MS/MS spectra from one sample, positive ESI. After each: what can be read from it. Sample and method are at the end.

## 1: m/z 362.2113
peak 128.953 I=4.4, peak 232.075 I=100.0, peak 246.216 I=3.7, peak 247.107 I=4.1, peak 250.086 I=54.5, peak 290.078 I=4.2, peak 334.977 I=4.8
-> Tentatively Octocrylene, CCCCC(CC)COC(=O)C(C#N)=C(c1ccccc1)c1ccccc1 (C24H27NO2, [M+H]+). Likely class: Benzene and substituted derivatives. It comes off at 20.7 min.
Ranked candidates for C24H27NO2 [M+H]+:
Octocrylene, CCCCC(CC)COC(=O)C(C#N)=C(c1ccccc1)c1ccccc1: 0.62
other: 0.38
Peak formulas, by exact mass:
m/z 250.086 C16H12NO2+
m/z 232.075 C16H10NO+

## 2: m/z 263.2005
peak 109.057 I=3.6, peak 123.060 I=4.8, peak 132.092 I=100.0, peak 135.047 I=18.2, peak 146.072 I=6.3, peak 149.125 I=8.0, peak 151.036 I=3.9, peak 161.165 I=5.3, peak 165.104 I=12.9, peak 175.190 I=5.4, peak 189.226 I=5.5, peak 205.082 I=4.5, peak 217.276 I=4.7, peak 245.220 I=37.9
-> The ion is C17H27O2+. This scan alone may not settle the call. It comes off at 20.8 min.

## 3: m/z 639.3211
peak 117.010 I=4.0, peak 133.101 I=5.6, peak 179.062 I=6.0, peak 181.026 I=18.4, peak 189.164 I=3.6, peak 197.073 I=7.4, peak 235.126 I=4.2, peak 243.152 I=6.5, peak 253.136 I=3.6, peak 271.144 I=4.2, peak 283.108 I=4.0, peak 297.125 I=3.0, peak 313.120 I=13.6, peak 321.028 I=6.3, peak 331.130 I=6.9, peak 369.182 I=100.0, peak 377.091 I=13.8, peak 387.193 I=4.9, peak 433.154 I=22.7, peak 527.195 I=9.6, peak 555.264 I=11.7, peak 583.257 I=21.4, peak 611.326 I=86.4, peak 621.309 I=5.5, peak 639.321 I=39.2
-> Losses from the precursor: CO to 611.326, C4H8 to 583.257. Fragments with one fitting formula: 133.101 C10H13+. Formula: undetermined. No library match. It comes off at 20.8 min.

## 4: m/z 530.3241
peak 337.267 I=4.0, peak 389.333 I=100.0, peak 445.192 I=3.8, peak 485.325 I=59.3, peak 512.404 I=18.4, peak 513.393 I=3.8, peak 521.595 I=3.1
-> Likely formula C27H48NO7P ([M+H]+, ion C27H49NO7P+). Likely class: Glycerophospholipids. This scan alone may not settle the call. It comes off at 20.9 min.
Peak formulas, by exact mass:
m/z 485.325 C26H48NO5P+•

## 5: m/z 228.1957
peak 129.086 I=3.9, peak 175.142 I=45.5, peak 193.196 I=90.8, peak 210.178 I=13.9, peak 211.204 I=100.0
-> The ion is C13H26NO2+. This scan alone may not settle the call. Some main peaks are unassigned, so the spectrum may be mixed. It comes off at 21.0 min.

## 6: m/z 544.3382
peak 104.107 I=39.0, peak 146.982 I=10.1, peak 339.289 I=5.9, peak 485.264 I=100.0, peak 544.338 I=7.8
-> Probably LPC 20:4, C28H50NO7P, as [M+H]+. It comes off at 21.0 min.
Peak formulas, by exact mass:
m/z 544.338 C28H51NO7P+ precursor
m/z 485.264 C25H42O7P+
m/z 339.289 C21H39O3+
m/z 104.107 C5H14NO+

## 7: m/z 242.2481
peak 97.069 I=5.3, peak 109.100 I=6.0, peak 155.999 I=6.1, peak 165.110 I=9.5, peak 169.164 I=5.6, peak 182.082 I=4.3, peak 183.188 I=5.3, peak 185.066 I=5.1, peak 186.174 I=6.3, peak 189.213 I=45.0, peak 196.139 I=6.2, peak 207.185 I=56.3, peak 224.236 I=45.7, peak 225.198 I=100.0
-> Ion formula probably C15H32NO+. Some main peaks are unassigned, so the spectrum may be mixed. It comes off at 21.1 min.

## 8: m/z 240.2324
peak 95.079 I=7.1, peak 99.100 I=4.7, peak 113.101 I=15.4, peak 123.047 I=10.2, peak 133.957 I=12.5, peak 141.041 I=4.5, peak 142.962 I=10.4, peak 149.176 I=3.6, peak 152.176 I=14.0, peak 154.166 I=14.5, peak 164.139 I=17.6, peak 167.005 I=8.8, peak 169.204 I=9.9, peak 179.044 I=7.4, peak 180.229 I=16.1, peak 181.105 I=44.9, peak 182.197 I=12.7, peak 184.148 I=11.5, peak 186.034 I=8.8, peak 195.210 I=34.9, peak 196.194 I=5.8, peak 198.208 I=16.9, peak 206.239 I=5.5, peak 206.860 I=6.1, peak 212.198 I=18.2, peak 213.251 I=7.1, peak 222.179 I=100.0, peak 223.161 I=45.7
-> Losses from the precursor: CH3NO to 195.210. Formula: undetermined. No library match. It comes off at 21.1 min.

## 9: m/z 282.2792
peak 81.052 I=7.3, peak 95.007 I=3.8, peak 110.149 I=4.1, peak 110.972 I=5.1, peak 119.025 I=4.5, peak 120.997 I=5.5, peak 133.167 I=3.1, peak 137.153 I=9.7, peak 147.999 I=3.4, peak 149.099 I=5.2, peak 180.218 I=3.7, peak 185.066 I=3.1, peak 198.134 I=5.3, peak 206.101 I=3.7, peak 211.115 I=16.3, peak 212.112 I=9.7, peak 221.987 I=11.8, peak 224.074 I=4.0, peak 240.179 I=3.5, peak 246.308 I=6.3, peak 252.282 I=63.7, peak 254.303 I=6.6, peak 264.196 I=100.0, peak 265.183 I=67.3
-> Ion formula probably C18H36NO+. It comes off at 21.3 min.

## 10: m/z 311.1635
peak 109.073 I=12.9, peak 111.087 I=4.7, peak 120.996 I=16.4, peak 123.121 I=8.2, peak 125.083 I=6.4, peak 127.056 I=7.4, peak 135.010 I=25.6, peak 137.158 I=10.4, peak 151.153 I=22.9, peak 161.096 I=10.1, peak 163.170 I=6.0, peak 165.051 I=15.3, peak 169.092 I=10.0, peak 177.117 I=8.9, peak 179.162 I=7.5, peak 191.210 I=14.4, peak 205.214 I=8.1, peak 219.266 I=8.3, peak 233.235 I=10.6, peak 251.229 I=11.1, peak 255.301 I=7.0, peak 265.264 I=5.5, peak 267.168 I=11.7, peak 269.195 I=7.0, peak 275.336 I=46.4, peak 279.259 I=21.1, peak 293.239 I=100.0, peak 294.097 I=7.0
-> The ion is C20H23O3+. This scan alone may not settle the call. Some main peaks are unassigned, so the spectrum may be mixed. It comes off at 21.3 min.

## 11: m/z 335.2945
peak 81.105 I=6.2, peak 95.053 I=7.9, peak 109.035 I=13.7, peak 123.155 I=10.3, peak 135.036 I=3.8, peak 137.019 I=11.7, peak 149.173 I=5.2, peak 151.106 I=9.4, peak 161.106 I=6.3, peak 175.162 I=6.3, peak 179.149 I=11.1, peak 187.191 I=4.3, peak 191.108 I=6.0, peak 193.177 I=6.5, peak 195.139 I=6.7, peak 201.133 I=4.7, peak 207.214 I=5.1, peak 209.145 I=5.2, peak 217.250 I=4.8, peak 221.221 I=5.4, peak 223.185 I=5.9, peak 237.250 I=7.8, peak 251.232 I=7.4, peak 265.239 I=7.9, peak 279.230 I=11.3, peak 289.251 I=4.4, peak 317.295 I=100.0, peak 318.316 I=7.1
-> The ion is C22H39O2+. This scan alone may not settle the call. Some main peaks are unassigned, so the spectrum may be mixed. It comes off at 21.4 min.

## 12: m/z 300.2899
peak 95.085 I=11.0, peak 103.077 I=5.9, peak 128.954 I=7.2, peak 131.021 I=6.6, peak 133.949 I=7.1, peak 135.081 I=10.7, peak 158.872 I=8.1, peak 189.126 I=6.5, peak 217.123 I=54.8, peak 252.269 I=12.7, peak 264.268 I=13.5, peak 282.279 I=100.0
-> Likely formula C18H37NO2 ([M+H]+, ion C18H38NO2+). It comes off at 21.4 min.
Peak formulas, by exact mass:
m/z 282.279 C18H36NO+
m/z 264.268 C18H34N+
m/z 252.269 C17H34N+
m/z 95.085 C7H11+

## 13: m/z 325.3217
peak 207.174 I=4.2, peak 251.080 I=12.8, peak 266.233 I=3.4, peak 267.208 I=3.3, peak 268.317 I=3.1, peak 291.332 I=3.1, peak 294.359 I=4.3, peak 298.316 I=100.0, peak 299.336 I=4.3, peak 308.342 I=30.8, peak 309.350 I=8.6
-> The ion is C20H41N2O+. This scan alone may not settle the call. Some main peaks are unassigned, so the spectrum may be mixed. It comes off at 21.5 min.

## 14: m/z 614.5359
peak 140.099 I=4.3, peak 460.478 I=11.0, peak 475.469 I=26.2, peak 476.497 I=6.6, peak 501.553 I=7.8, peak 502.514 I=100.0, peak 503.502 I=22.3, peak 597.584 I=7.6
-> Likely inorganic or metal-containing ion. It comes off at 21.5 min.

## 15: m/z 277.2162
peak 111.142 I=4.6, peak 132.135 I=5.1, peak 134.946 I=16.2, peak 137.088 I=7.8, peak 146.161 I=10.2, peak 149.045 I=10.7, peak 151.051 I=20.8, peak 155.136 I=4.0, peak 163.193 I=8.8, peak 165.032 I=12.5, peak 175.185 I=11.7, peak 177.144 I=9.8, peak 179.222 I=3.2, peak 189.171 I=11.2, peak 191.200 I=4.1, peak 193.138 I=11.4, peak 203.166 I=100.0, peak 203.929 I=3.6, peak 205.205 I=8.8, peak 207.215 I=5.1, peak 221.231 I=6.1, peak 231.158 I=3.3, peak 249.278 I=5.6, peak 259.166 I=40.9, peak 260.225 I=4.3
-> The ion is C18H29O2+. This scan alone may not settle the call. Some main peaks are unassigned, so the spectrum may be mixed. It comes off at 21.5 min.

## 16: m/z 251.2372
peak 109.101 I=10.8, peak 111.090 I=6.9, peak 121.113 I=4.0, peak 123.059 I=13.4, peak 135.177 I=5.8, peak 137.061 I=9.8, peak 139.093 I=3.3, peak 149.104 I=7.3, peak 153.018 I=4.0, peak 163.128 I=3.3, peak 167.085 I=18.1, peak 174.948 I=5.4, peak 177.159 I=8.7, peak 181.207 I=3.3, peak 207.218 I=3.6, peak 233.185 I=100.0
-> The ion is C17H31O+. This scan alone may not settle the call. Some main peaks are unassigned, so the spectrum may be mixed. It comes off at 21.5 min.

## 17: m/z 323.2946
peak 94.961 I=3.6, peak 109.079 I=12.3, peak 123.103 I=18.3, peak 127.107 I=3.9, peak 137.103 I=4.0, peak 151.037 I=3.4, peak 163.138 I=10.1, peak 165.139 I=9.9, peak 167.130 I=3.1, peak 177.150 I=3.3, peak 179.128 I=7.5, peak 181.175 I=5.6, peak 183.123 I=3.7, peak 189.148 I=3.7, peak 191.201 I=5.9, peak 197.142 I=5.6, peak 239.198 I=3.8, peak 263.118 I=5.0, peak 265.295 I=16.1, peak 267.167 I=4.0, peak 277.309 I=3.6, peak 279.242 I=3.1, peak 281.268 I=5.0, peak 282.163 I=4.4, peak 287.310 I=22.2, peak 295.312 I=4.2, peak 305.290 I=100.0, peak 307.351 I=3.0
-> The ion is C21H39O2+. This scan alone may not settle the call. Some main peaks are unassigned, so the spectrum may be mixed. It comes off at 21.6 min.

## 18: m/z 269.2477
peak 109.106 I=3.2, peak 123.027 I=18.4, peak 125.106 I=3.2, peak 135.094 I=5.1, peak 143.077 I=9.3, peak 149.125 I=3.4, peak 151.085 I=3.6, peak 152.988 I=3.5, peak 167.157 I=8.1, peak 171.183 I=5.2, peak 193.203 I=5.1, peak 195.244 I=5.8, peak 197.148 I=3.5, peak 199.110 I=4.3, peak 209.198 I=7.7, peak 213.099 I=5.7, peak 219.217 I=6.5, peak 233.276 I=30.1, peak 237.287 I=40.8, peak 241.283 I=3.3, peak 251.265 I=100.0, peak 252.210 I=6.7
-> The ion is C17H33O2+. This scan alone may not settle the call. Some main peaks are unassigned, so the spectrum may be mixed. It comes off at 21.6 min.

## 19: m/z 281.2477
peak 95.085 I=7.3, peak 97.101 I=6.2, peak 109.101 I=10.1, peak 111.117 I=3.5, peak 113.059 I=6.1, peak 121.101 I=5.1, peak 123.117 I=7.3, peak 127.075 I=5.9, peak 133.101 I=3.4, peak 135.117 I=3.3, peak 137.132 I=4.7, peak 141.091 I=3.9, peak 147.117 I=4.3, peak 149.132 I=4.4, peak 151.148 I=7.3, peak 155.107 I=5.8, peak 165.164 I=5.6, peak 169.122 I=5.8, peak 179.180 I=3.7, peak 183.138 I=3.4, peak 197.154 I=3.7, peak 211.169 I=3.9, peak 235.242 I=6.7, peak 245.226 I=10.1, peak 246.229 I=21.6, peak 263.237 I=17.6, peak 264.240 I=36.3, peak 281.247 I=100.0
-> The ion is C18H33O2+. It comes off at 21.6 min.
Peak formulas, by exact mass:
m/z 281.247 C18H33O2+ precursor
m/z 263.237 C18H31O+
m/z 245.226 C18H29+
m/z 235.242 C17H31+
m/z 211.169 C13H23O2+
m/z 197.154 C12H21O2+
m/z 183.138 C11H19O2+
m/z 179.180 C13H23+
m/z 169.122 C10H17O2+
m/z 165.164 C12H21+
m/z 155.107 C9H15O2+
m/z 151.148 C11H19+
m/z 149.132 C11H17+
m/z 147.117 C11H15+
m/z 141.091 C8H13O2+
m/z 137.132 C10H17+
m/z 135.117 C10H15+
m/z 133.101 C10H13+
m/z 127.075 C7H11O2+
m/z 123.117 C9H15+
m/z 121.101 C9H13+
m/z 113.059 C6H9O2+
m/z 111.117 C8H15+
m/z 109.101 C8H13+
m/z 97.101 C7H13+
m/z 95.085 C7H11+

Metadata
Source: Homo sapiens
MS platform: LTQ Orbitrap Velos
Material: primary lung fibroblasts
Treatment: mock infection (no virus)
Method: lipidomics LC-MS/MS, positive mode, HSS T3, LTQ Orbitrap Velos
Time: 36 h
Data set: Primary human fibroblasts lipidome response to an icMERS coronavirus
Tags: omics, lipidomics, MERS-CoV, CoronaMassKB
